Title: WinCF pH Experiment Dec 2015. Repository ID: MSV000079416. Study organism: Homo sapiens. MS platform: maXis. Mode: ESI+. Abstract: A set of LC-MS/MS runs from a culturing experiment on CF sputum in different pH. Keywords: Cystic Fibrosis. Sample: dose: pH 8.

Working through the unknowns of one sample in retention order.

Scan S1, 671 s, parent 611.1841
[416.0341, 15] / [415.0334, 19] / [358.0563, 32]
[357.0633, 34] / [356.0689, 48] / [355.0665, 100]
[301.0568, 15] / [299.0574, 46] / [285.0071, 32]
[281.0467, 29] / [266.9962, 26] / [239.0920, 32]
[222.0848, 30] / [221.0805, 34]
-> No confident formula. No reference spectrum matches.

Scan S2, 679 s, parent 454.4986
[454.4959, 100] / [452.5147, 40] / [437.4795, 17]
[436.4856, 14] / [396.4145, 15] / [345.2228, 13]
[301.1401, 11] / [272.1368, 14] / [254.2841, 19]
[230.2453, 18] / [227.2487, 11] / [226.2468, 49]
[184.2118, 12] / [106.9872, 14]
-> Ion formula probably C30H64NO+. This scan alone may not settle the call. Much of the strong signal is not assigned to this ion.

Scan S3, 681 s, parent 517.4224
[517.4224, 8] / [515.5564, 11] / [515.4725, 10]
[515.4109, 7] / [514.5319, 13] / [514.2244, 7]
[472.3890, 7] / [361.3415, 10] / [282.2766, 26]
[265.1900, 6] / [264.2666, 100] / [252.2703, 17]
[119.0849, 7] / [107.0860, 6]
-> Low-mass fragments fit 119.0849 C9H11+, 107.0860 C8H11+. No confident formula. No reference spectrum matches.

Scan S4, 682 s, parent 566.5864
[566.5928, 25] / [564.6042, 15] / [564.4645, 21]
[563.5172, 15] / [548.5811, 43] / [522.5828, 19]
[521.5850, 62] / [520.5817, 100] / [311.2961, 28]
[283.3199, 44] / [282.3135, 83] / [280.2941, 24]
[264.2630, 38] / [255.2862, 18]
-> Ion formula probably C37H76NO2+. This scan alone may not settle the call.

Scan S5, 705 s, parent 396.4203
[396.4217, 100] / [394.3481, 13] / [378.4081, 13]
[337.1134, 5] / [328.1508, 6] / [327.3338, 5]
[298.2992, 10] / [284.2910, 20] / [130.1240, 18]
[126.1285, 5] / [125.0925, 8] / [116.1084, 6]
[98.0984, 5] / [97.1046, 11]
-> Ion formula probably C26H54NO+. This scan alone may not settle the call.

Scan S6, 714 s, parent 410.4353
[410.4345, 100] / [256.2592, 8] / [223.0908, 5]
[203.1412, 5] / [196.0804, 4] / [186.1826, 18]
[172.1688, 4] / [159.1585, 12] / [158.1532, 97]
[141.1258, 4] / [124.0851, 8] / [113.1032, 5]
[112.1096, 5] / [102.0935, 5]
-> Ion formula probably C27H56NO+. This scan alone may not settle the call.
Peak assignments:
- 410.4345 C27H56NO+ (precursor)
- 172.1688 C10H22NO+
- 158.1532 C9H20NO+
- 141.1258 C9H17O+

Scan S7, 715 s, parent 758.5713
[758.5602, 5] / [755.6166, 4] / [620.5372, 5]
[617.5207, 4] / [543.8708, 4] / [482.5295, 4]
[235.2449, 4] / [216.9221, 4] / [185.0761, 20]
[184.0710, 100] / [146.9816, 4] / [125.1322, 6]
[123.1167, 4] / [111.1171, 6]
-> Low-mass fragments fit 125.1322 C9H17+, 111.1171 C8H15+. No confident formula. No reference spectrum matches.

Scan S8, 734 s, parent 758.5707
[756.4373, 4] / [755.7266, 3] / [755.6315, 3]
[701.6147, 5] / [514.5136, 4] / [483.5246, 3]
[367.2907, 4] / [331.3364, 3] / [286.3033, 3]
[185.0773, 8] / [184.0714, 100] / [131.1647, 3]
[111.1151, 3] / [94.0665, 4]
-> A weak lead: PC 34:2, C42H80NO8P, [M+H]+. This scan alone may not settle the call.
